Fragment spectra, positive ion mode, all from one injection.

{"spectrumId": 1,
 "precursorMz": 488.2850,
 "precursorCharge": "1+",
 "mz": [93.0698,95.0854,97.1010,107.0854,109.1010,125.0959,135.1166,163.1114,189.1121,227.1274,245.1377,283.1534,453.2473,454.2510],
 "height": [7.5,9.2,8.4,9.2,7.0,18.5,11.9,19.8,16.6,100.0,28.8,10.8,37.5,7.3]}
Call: Tentative composition C24H42NO9+. This ion alone may not settle the call. RT = 5.3 min.
Peaks:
453.2473 C24H37O8+ (loss of H2O + NH3)
283.1534 C15H23O5+
245.1377 C12H21O5+
227.1274 C12H19O4+
189.1121 C9H17O4+
163.1114 C11H15O+
135.1166 C10H15+
125.0959 C8H13O+
109.1010 C8H13+
107.0854 C8H11+
97.1010 C7H13+
95.0854 C7H11+
93.0698 C7H9+

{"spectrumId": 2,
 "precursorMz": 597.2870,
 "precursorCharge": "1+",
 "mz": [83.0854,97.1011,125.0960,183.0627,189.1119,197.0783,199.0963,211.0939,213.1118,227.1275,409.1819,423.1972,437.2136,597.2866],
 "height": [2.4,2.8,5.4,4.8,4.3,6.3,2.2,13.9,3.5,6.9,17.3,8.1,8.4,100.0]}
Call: Tentative composition C28H46NaO12+. RT = 5.4 min.
Peaks:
597.2866 C28H46NaO12+ precursor
437.2136 C21H34NaO8+
423.1972 C20H32NaO8+
409.1819 C19H30NaO8+
227.1275 C12H19O4+
213.1118 C11H17O4+
211.0939 C9H16NaO4+
199.0963 C10H15O4+
197.0783 C8H14NaO4+
189.1119 C9H17O4+
183.0627 C7H12NaO4+
125.0960 C8H13O+
97.1011 C7H13+
83.0854 C6H11+

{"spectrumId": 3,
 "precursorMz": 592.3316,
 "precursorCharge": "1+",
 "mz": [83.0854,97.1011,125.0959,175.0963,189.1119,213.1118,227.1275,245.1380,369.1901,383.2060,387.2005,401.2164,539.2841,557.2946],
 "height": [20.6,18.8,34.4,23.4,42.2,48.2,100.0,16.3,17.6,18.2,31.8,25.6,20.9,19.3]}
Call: Tentative composition C28H50NO12+. RT = 5.4 min.
Peaks:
557.2946 C28H45O11+ (loss of H2O + NH3)
539.2841 C28H43O10+ (loss of 2 H2O + NH3)
401.2164 C20H33O8+
387.2005 C19H31O8+
383.2060 C20H31O7+
369.1901 C19H29O7+
245.1380 C12H21O5+
227.1275 C12H19O4+
213.1118 C11H17O4+
189.1119 C9H17O4+
175.0963 C8H15O4+
125.0959 C8H13O+
97.1011 C7H13+
83.0854 C6H11+

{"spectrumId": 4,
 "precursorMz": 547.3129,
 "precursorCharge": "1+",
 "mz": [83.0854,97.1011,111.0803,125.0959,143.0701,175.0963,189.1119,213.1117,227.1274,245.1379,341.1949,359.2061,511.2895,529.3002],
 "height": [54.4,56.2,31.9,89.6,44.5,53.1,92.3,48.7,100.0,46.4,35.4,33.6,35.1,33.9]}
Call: Tentative composition C27H47O11+. RT = 5.3 min.
Peaks:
529.3002 C27H45O10+ (loss of H2O)
511.2895 C27H43O9+ (loss of 2 H2O)
359.2061 C18H31O7+
341.1949 C18H29O6+
245.1379 C12H21O5+
227.1274 C12H19O4+
213.1117 C11H17O4+
189.1119 C9H17O4+
175.0963 C8H15O4+
143.0701 C7H11O3+
125.0959 C8H13O+
111.0803 C7H11O+
97.1011 C7H13+
83.0854 C6H11+

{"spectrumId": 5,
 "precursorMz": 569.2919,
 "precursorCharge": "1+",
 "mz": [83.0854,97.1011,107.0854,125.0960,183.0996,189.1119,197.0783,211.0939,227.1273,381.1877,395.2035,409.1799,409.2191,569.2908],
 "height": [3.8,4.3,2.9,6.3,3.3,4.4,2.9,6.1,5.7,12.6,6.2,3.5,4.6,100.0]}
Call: Tentative composition C27H46NaO11+. RT = 5.3 min.
Peaks:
569.2908 C27H46NaO11+ precursor
409.2191 C20H34NaO7+
395.2035 C19H32NaO7+
381.1877 C18H30NaO7+
227.1273 C12H19O4+
211.0939 C9H16NaO4+
197.0783 C8H14NaO4+
189.1119 C9H17O4+
183.0996 C8H16NaO3+
125.0960 C8H13O+
107.0854 C8H11+
97.1011 C7H13+
83.0854 C6H11+

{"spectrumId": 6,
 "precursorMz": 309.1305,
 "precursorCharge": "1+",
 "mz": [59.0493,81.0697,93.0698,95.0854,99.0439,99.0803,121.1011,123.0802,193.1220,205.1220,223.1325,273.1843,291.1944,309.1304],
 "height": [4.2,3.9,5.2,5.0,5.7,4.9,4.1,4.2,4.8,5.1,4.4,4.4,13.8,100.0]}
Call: Tentative composition C14H22NaO6+. This ion alone may not settle the call. RT = 5.3 min.
Peaks:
309.1304 C14H22NaO6+ precursor
223.1325 C13H19O3+ (loss of CH3NaO3)
205.1220 C13H17O2+
193.1220 C12H17O2+
123.0802 C8H11O+
121.1011 C9H13+
99.0803 C6H11O+
99.0439 C5H7O2+
95.0854 C7H11+
93.0698 C7H9+
81.0697 C6H9+
59.0493 C3H7O+

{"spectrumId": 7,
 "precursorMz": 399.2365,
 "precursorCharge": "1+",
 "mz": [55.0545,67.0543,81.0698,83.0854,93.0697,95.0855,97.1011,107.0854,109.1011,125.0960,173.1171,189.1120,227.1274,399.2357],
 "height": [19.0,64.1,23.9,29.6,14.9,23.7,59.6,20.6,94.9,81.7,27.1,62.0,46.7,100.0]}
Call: Ion C21H35O7+, likely [M+H]+ of C21H34O7; structure open. A better scan would help confirm this. RT = 5.4 min.
Peaks:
399.2357 C21H35O7+ precursor
227.1274 C12H19O4+
189.1120 C9H17O4+
173.1171 C9H17O3+
125.0960 C8H13O+
109.1011 C8H13+
107.0854 C8H11+
97.1011 C7H13+
95.0855 C7H11+
93.0697 C7H9+
83.0854 C6H11+
81.0698 C6H9+
67.0543 C5H7+
55.0545 C4H7+

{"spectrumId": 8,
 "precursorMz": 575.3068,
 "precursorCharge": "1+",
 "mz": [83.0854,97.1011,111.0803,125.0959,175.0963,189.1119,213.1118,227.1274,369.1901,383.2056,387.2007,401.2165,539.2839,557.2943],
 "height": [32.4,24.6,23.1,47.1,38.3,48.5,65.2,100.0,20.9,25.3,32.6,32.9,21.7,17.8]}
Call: Tentative composition C28H47O12+. RT = 5.4 min.
Peaks:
557.2943 C28H45O11+ (loss of H2O)
539.2839 C28H43O10+ (loss of 2 H2O)
401.2165 C20H33O8+
387.2007 C19H31O8+
383.2056 C20H31O7+
369.1901 C19H29O7+
227.1274 C12H19O4+
213.1118 C11H17O4+
189.1119 C9H17O4+
175.0963 C8H15O4+
125.0959 C8H13O+
111.0803 C7H11O+
97.1011 C7H13+
83.0854 C6H11+

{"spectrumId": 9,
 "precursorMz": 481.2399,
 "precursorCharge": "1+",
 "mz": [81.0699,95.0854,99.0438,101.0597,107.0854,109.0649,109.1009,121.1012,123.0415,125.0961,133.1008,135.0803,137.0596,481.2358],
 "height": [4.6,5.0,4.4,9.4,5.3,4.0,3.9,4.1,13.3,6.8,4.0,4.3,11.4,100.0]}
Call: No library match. Tentative formulas, best first: C23H38NaO9+ (score 0.27, explains 100%). By mass alone: 137.0596 C8H9O2+, 135.0803 C9H11O+, 133.1008 C10H13+, 125.0961 C8H13O+, 121.1012 C9H13+, 109.1009 C8H13+, 109.0649 C7H9O+, 107.0854 C8H11+, 101.0597 C5H9O2+, 99.0438 C5H7O2+, 95.0854 C7H11+, 81.0699 C6H9+. RT = 5.3 min

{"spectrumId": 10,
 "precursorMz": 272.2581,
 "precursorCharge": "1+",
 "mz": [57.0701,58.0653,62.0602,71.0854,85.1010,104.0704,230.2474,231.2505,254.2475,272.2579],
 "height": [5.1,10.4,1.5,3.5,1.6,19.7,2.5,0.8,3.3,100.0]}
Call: [M+H]+ of C16H33NO2; probably 2-(Dodecyldimethylammonio)acetate, CCCCCCCCCCCC[N+](C)(C)CC(=O)[O-] or a near isomer. Likely class: Carboxylic acids and derivatives. RT = 5.3 min.
Structure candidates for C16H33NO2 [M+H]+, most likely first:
0.82 2-(Dodecyldimethylammonio)acetate, CCCCCCCCCCCC[N+](C)(C)CC(=O)[O-]
0.18 something else
Peaks:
272.2579 C16H34NO2+ precursor
254.2475 C16H32NO+ (loss of H2O)
230.2474 C14H32NO+ (loss of C2H2O)
104.0704 C4H10NO2+
85.1010 C6H13+
71.0854 C5H11+
62.0602 C2H8NO+
58.0653 C3H8N+
57.0701 C4H9+

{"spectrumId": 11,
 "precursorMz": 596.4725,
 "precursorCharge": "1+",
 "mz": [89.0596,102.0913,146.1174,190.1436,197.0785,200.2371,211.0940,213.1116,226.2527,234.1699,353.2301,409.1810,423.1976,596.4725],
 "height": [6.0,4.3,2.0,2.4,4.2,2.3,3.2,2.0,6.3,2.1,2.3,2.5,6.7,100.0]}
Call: Tentative composition C31H66NO9+. This spectrum alone may not be enough to confirm it. RT = 5.4 min.
Peaks:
596.4725 C31H66NO9+ precursor
234.1699 C11H24NO4+
226.2527 C15H32N+
213.1116 C11H17O4+
200.2371 C13H30N+
190.1436 C9H20NO3+

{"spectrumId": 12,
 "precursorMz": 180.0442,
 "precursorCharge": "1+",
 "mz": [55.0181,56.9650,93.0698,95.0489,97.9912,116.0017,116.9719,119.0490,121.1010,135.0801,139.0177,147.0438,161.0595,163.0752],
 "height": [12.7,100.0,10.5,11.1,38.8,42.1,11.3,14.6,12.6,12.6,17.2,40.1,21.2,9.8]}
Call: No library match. No confident formula. By mass alone: 55.0181 C3H3O+. RT = 5.2 min

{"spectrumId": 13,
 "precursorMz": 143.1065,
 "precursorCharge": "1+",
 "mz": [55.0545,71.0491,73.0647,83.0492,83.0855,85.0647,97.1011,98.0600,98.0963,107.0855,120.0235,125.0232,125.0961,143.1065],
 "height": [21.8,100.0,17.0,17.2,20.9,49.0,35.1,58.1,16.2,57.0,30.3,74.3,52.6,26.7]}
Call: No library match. No confident formula. Neutral losses: H2O to 125.0961, 2 H2O to 107.0855, CH2O2 to 97.1011, C2H4O2 to 83.0855. By mass alone: 125.0961 C8H13O+, 98.0963 C6H12N+, 98.0600 C5H8NO+, 97.1011 C7H13+, 85.0647 C5H9O+, 83.0855 C6H11+, 83.0492 C5H7O+, 73.0647 C4H9O+, 71.0491 C4H7O+, 55.0545 C4H7+. RT = 5.4 min

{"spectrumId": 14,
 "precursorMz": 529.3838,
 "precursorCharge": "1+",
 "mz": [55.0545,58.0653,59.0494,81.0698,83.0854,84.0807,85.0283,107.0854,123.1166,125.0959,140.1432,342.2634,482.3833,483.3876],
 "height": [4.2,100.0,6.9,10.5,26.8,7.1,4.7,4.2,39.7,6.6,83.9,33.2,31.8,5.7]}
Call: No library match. Tentative formulas, best first: C28H53N2O7+ (score 0.71, explains 92%). Assuming C28H53N2O7+: fragment formulas: 342.2634 C19H36NO4+, 140.1432 C9H18N+, 125.0959 C8H13O+, 123.1166 C9H15+, 107.0854 C8H11+, 85.0283 C4H5O2+, 84.0807 C5H10N+, 83.0854 C6H11+, 81.0698 C6H9+, 59.0494 C3H7O+, 58.0653 C3H8N+, 55.0545 C4H7+. RT = 5.2 min

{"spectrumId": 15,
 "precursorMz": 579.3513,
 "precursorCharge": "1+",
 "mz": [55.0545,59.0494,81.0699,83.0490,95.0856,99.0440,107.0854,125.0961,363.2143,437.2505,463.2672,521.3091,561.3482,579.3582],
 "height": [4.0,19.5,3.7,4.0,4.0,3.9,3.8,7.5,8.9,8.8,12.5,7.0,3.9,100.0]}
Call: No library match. No confident formula. By mass alone: 125.0961 C8H13O+, 107.0854 C8H11+, 99.0440 C5H7O2+, 95.0856 C7H11+, 83.0490 C5H7O+, 81.0699 C6H9+, 59.0494 C3H7O+, 55.0545 C4H7+. RT = 5.4 min

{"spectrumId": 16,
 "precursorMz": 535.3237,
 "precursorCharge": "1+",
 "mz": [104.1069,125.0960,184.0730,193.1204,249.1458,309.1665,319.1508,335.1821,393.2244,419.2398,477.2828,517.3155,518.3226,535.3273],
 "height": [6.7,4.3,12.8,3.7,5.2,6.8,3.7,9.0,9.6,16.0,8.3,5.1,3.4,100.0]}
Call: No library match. No confident formula. By mass alone: 125.0960 C8H13O+, 104.1069 C5H14NO+. Often a marker: 104.1069 (choline); isomers are possible. RT = 5.2 min

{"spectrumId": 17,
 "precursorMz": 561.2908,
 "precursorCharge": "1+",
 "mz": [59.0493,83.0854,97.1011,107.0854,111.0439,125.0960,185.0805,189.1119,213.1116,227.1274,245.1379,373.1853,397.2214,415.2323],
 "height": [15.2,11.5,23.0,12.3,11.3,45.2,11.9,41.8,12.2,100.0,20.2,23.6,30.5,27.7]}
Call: Tentative composition C27H45O12+. RT = 5.3 min.
Peaks:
415.2323 C21H35O8+
397.2214 C21H33O7+
373.1853 C18H29O8+
245.1379 C12H21O5+
227.1274 C12H19O4+
213.1116 C11H17O4+
189.1119 C9H17O4+
185.0805 C9H13O4+
125.0960 C8H13O+
111.0439 C6H7O2+
107.0854 C8H11+
97.1011 C7H13+
83.0854 C6H11+
59.0493 C3H7O+

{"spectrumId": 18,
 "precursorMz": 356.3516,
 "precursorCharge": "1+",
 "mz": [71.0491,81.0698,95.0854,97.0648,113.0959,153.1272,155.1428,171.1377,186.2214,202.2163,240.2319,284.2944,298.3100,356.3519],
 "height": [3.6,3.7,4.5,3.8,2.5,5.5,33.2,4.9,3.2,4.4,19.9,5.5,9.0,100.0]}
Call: Tentative composition C22H46NO2+. RT = 5.4 min.
Peaks:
356.3519 C22H46NO2+ precursor
298.3100 C19H40NO+ (loss of C3H6O)
284.2944 C18H38NO+ (loss of C4H8O)
240.2319 C15H30NO+
202.2163 C12H28NO+
186.2214 C12H28N+
171.1377 C10H19O2+
155.1428 C10H19O+
153.1272 C10H17O+
113.0959 C7H13O+
97.0648 C6H9O+
95.0854 C7H11+
81.0698 C6H9+
71.0491 C4H7O+

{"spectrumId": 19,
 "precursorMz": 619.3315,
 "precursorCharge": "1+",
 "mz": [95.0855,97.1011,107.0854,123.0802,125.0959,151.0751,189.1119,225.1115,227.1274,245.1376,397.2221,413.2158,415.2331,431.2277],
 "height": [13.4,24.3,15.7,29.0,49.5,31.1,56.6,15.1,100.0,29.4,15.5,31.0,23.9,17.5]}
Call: Tentative composition C30H51O13+. RT = 5.3 min.
Peaks:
431.2277 C21H35O9+
415.2331 C21H35O8+
413.2158 C21H33O8+
397.2221 C21H33O7+
245.1376 C12H21O5+
227.1274 C12H19O4+
225.1115 C12H17O4+
189.1119 C9H17O4+
151.0751 C9H11O2+
125.0959 C8H13O+
123.0802 C8H11O+
107.0854 C8H11+
97.1011 C7H13+
95.0855 C7H11+

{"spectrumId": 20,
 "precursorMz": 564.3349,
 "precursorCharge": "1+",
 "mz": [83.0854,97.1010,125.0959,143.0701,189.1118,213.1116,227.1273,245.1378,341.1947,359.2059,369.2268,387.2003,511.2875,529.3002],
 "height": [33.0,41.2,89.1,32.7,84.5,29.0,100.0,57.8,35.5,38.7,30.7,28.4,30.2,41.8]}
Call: Tentative composition C27H50NO11+. RT = 5.3 min.
Peaks:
529.3002 C27H45O10+ (loss of H2O + NH3)
387.2003 C19H31O8+
369.2268 C20H33O6+
359.2059 C18H31O7+
341.1947 C18H29O6+
245.1378 C12H21O5+
227.1273 C12H19O4+
213.1116 C11H17O4+
189.1118 C9H17O4+
143.0701 C7H11O3+
125.0959 C8H13O+
97.1010 C7H13+
83.0854 C6H11+

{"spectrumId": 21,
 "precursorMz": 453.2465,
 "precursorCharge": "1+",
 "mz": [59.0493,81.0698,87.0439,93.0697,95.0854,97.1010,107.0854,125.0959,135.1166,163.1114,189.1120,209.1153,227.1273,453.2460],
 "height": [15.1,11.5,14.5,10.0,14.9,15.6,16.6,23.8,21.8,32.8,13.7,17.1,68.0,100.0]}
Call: Tentative composition C24H37O8+. This ion alone may not settle the call. RT = 5.2 min.
Peaks:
453.2460 C24H37O8+ precursor
227.1273 C12H19O4+
189.1120 C9H17O4+
163.1114 C11H15O+
135.1166 C10H15+
125.0959 C8H13O+
107.0854 C8H11+
97.1010 C7H13+
95.0854 C7H11+
93.0697 C7H9+
87.0439 C4H7O2+
81.0698 C6H9+
59.0493 C3H7O+

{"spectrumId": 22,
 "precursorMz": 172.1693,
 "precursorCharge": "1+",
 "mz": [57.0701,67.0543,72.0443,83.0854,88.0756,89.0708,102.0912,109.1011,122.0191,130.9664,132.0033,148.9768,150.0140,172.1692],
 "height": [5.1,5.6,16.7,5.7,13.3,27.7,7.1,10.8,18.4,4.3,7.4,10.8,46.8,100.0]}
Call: Ion formula C10H22NO+; adduct and structure open. RT = 5.3 min

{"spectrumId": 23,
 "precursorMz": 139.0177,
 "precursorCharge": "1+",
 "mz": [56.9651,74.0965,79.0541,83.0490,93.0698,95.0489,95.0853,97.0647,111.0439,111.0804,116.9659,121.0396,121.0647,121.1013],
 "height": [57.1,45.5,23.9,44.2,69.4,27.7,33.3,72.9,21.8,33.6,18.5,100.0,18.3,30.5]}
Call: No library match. No confident formula. RT = 5.4 min

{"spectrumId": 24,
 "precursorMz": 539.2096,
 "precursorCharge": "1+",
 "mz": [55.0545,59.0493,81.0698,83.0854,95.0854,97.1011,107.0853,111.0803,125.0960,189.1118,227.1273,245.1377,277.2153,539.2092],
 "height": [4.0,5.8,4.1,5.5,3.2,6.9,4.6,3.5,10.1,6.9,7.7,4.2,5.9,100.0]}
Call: Ion C24H36NaO12+, likely [M+Na]+ of C24H36O12; structure open. This ion alone may not settle the call. RT = 5.3 min.
Peaks:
539.2092 C24H36NaO12+ precursor
277.2153 C18H29O2+
245.1377 C12H21O5+
227.1273 C12H19O4+
189.1118 C9H17O4+
125.0960 C8H13O+
111.0803 C7H11O+
107.0853 C8H11+
97.1011 C7H13+
95.0854 C7H11+
83.0854 C6H11+
81.0698 C6H9+
59.0493 C3H7O+
55.0545 C4H7+

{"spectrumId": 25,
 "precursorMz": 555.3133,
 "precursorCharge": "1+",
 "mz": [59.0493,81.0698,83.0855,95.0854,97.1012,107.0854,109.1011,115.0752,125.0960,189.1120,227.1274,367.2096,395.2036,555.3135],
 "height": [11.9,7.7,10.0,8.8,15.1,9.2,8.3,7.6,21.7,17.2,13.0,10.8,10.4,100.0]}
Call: Tentative composition C27H48NaO10+. RT = 5.4 min.
Peaks:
555.3135 C27H48NaO10+ precursor
395.2036 C19H32NaO7+
367.2096 C18H32NaO6+
227.1274 C12H19O4+
189.1120 C9H17O4+
125.0960 C8H13O+
115.0752 C6H11O2+
109.1011 C8H13+
107.0854 C8H11+
97.1012 C7H13+
95.0854 C7H11+
83.0855 C6H11+
81.0698 C6H9+
59.0493 C3H7O+

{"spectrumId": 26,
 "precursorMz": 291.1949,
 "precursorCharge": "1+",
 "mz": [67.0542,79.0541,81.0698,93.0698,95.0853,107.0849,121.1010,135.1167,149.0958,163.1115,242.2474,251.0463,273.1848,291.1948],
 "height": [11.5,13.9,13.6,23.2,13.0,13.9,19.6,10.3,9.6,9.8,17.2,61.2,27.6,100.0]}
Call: Ion formula C18H27O3+; adduct and structure open. RT = 5.3 min.
Peaks:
291.1948 C18H27O3+ precursor
273.1848 C18H25O2+ (loss of H2O)
163.1115 C11H15O+
149.0958 C10H13O+
135.1167 C10H15+
121.1010 C9H13+
107.0849 C8H11+
95.0853 C7H11+
93.0698 C7H9+
81.0698 C6H9+
79.0541 C6H7+
67.0542 C5H7+

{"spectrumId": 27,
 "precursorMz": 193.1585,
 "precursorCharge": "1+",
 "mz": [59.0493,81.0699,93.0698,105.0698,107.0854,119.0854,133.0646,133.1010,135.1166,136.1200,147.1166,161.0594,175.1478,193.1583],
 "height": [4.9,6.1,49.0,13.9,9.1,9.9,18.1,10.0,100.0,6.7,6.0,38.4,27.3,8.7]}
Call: Ion C13H21O+, likely [M+H]+ of C13H20O; structure open. RT = 5.2 min.
Structure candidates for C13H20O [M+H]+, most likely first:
0.05 Ionone, CC(=O)C=CC1C(C)=CCCC1(C)C
0.05 1-(3-methyl-6-prop-1-en-2-ylcyclohex-2-en-1-yl)propan-2-one, C=C(C)C1CCC(C)=CC1CC(C)=O
0.04 pseudoionone, CC(=O)C=CC=C(C)CCC=C(C)C
0.86 something else
Peaks:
193.1583 C13H21O+ precursor
175.1478 C13H19+ (loss of H2O)
147.1166 C11H15+ (loss of C2H6O)
135.1166 C10H15+ (loss of C3H6O)
133.1010 C10H13+ (loss of C3H8O)
119.0854 C9H11+ (loss of C4H10O)
107.0854 C8H11+ (loss of C5H10O)
105.0698 C8H9+ (loss of C5H12O)
93.0698 C7H9+
81.0699 C6H9+
59.0493 C3H7O+

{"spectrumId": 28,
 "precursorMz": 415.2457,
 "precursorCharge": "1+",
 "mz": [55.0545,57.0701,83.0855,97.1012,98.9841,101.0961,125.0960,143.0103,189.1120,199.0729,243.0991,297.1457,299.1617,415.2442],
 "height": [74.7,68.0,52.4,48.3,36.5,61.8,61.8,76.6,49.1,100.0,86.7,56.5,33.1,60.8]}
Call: Ion C18H40O8P+, likely [M+H]+ of C18H39O8P; structure open. Likely class: Organic phosphoric acids and derivatives. RT = 5.4 min.
Structure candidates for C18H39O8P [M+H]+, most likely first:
0.24 bis(2-butoxyethyl) 2-(3-hydroxybutoxy)ethyl phosphate, CCCCOCCOP(=O)(OCCOCCCC)OCCOCCC(C)O
0.03 bis(2-butoxyethyl) 2-(4-hydroxybutoxy)ethyl phosphate, CCCCOCCOP(=O)(OCCOCCCC)OCCOCCCCO
0.03 bis(2-butoxyethyl) 2-(2-hydroxybutoxy)ethyl phosphate, CCCCOCCOP(=O)(OCCOCCCC)OCCOCC(O)CC (in silico)
0.70 something else
Peaks:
415.2442 C18H40O8P+ precursor
299.1617 C12H28O6P+
297.1457 C12H26O6P+
243.0991 C8H20O6P+
199.0729 C6H16O5P+
189.1120 C9H17O4+
143.0103 C2H8O5P+
125.0960 C8H13O+
101.0961 C6H13O+
98.9841 H4O4P+
97.1012 C7H13+
83.0855 C6H11+
57.0701 C4H9+
55.0545 C4H7+

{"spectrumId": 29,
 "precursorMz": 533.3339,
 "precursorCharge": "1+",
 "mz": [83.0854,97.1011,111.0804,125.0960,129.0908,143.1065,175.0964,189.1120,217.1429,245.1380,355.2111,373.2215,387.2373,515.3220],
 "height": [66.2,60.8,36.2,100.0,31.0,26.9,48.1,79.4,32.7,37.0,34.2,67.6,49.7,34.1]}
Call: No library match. Tentative formulas, best first: C31H46N2NaO4+ (score 0.15, explains 92%). By mass alone: 143.1065 C8H15O2+, 129.0908 C7H13O2+, 125.0960 C8H13O+, 111.0804 C7H11O+, 97.1011 C7H13+, 83.0854 C6H11+. RT = 5.4 min

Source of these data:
Source given for the study: built environment
Instrument: Q Exactive
Material: cloth surface swab
Surface location: freezer_room_floor
Extract: 50% ethanol
Setting: research building
Method: C18 positive ESI Q Exactive Plus
Project: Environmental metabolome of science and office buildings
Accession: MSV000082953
